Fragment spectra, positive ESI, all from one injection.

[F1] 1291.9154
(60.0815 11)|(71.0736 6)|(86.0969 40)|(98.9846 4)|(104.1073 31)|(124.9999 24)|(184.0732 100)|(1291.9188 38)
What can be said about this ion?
Fragments with one fitting formula: 104.1073 C5H14NO+, 86.0969 C5H12N+. RT = 703 s

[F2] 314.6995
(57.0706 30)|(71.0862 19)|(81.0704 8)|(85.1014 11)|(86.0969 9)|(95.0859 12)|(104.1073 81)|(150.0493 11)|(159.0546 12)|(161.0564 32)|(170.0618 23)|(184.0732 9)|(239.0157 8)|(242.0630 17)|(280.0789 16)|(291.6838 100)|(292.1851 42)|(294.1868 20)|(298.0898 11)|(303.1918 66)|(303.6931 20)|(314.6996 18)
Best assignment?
Fragments with one fitting formula: 104.1073 C5H14NO+, 95.0859 C7H11+, 86.0969 C5H12N+, 85.1014 C6H13+, 81.0704 C6H9+, 71.0862 C5H11+. RT = 763 s

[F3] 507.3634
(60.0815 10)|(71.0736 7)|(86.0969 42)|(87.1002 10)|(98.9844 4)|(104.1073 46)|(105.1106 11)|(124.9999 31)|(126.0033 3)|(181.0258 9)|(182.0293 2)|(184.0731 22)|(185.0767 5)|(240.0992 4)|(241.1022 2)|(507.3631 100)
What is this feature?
Likely the lipid LPC O-18:2 (C26H52NO6P, [M+H]+). The selected precursor is its M+1 isotope peak. (p = 0.85). RT = 708 s

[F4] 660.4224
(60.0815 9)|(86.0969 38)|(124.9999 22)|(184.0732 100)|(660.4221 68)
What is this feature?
A weak lead: PC 26:2;O2, C34H64NO10P, [M+H-H2O]+. (p = 0.51). RT = 810 s.
Peak formulas, by exact mass: 660.4221: precursor; 184.0732: C5H15NO4P+; 124.9999: C2H6O4P+; 86.0969: C5H12N+; 60.0815: C3H10N+

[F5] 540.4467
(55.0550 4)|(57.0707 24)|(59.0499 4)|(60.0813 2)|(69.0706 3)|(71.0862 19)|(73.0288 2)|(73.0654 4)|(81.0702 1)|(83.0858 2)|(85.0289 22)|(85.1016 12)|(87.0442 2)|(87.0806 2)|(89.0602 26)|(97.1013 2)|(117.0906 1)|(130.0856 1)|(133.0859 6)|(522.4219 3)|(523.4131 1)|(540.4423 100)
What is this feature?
Fragments with one fitting formula: 133.0859 C6H13O3+, 97.1013 C7H13+, 89.0602 C4H9O2+, 87.0806 C5H11O+, 87.0442 C4H7O2+, 85.1016 C6H13+, 85.0289 C4H5O2+, 83.0858 C6H11+, 81.0702 C6H9+, 73.0654 C4H9O+, 73.0288 C3H5O2+, 71.0862 C5H11+, 69.0706 C5H9+, 60.0813 C3H10N+. RT = 858 s

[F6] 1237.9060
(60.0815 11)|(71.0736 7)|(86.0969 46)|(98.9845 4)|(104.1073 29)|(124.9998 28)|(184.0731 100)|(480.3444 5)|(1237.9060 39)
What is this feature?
Fragments with one fitting formula: 104.1073 C5H14NO+, 86.0969 C5H12N+. RT = 684 s

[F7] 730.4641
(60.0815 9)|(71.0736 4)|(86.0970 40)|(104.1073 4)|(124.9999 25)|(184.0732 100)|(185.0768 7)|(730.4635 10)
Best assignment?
Likely the lipid PC 30:4;O2 (C38H69NO10P, [M]+). (p = 0.86). RT = 807 s.
Peak formulas, by exact mass: 730.4635: precursor; 184.0732: C5H15NO4P+; 124.9999: C2H6O4P+; 104.1073: C5H14NO+; 86.0970: C5H12N+; 60.0815: C3H10N+

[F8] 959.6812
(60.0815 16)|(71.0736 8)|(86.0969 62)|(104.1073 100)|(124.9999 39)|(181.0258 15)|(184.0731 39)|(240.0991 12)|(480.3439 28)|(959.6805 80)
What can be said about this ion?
Best ion formula, uncertain: C48H101N2O12P2+. (p = 0.69). RT = 683 s.
Peak formulas, by exact mass: 959.6805: precursor; 240.0991: C12H16O5+•; 184.0731: C5H15NO4P+; 181.0258: C5H10O5P+; 124.9999: C2H6O4P+; 104.1073: C5H14NO+; 86.0969: C5H12N+; 60.0815: C3H10N+

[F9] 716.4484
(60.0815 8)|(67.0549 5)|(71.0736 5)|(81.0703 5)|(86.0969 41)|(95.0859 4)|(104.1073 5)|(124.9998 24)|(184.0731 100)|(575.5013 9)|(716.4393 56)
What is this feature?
Ranked ion formulas (unconfirmed): C37H67NO10P+ (76% of fragment height). Fragments with one fitting formula: 86.0969 C5H12N+. RT = 780 s

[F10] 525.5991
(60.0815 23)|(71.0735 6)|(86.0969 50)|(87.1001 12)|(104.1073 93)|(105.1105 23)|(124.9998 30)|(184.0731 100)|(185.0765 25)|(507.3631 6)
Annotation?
Fragments with one fitting formula: 104.1073 C5H14NO+, 86.0969 C5H12N+, 60.0815 C3H10N+. RT = 761 s

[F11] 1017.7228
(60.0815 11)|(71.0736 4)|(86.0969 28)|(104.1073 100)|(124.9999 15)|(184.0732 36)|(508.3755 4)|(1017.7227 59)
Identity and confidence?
Fragments with one fitting formula: 104.1073 C5H14NO+, 86.0969 C5H12N+. RT = 703 s

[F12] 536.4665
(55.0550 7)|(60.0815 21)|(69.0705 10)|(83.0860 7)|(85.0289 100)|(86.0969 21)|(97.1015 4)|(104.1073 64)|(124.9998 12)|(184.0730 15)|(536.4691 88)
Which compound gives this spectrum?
A weak lead: CAR 26:2, C33H61NO4, [M+H]+. (p = 0.64). RT = 816 s.
Peak formulas, by exact mass: 536.4691: precursor; 184.0730: C9H12O4+•; 104.1073: C5H14NO+; 97.1015: C7H13+; 86.0969: C5H12N+; 85.0289: C4H5O2+; 83.0860: C6H11+; 69.0705: C5H9+; 60.0815: C3H10N+; 55.0550: C4H7+

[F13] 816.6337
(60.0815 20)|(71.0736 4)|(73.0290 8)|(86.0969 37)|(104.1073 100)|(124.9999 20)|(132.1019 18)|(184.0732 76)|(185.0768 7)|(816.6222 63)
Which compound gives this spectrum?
Fragments with one fitting formula: 132.1019 C6H14NO2+, 104.1073 C5H14NO+, 86.0969 C5H12N+, 73.0290 C3H5O2+. RT = 849 s

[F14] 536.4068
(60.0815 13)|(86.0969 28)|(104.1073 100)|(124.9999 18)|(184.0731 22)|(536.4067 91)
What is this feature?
Likely the lipid LPC O-20:1 (C28H58NO6P, [M+H]+). (p = 0.87). RT = 809 s.
Peak formulas, by exact mass: 536.4067: precursor; 184.0731: C5H15NO4P+; 124.9999: C2H6O4P+; 104.1073: C5H14NO+; 86.0969: C5H12N+; 60.0815: C3H10N+

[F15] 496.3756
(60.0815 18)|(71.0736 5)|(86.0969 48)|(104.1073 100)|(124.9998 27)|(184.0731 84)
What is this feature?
A weak lead: LPC O-17:0, C25H54NO6P, [M+H]+. (p = 0.59). RT = 731 s.
Peak formulas, by exact mass: 184.0731: C5H15NO4P+; 124.9998: C2H6O4P+; 104.1073: C5H14NO+; 86.0969: C5H12N+; 60.0815: C3H10N+

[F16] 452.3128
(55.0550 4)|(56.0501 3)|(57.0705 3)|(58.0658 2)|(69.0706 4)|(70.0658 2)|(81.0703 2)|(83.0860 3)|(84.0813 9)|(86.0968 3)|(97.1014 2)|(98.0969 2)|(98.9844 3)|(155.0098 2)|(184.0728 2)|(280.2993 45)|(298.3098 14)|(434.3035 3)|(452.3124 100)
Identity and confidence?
Ion formula C22H47NO6P+; adduct and structure open. RT = 730 s

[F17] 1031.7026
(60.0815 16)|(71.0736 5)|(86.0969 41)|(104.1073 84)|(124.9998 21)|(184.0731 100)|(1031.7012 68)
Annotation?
Fragments with one fitting formula: 104.1073 C5H14NO+, 86.0969 C5H12N+. RT = 691 s

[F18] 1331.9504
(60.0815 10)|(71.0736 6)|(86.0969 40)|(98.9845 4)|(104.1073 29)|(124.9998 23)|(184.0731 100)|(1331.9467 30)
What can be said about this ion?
Fragments with one fitting formula: 104.1073 C5H14NO+, 86.0969 C5H12N+. RT = 758 s

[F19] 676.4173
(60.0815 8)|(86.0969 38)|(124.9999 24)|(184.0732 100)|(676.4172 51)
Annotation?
A weak lead: PC 26:3;O2, C34H62NO10P, [M+H]+. (p = 0.67). RT = 718 s.
Peak formulas, by exact mass: 676.4172: precursor; 184.0732: C5H15NO4P+; 124.9999: C2H6O4P+; 86.0969: C5H12N+; 60.0815: C3H10N+

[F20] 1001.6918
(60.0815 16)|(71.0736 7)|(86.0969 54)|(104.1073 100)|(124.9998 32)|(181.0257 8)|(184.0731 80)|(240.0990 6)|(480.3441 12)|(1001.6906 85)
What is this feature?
Fragments with one fitting formula: 104.1073 C5H14NO+, 86.0969 C5H12N+. RT = 682 s

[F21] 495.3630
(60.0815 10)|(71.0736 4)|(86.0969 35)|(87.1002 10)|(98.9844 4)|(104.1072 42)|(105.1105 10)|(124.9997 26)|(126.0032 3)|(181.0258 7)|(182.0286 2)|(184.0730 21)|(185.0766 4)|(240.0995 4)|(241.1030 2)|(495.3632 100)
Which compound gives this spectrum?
Likely the lipid LPC O-17:1 (C25H52NO6P, [M+H]+). The selected precursor is its M+1 isotope peak. (p = 0.87). RT = 723 s

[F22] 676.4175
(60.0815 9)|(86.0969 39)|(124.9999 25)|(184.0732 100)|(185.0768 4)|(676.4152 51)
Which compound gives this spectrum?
Ranked ion formulas (unconfirmed): C34H63NO10P+ (81% of fragment height); C39H59NNaO7+ (81% of fragment height). The first would be C34H62NO10P as [M+H]+. Under C34H63NO10P+: fragments: 184.0732 C5H15NO4P+, 124.9999 C2H6O4P+, 86.0969 C5H12N+, 60.0815 C3H10N+. RT = 776 s

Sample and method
Source: Homo sapiens
Study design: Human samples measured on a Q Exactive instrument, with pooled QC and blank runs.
Method: Q Exactive
Study: data grenoble-08-06-2020-blabla
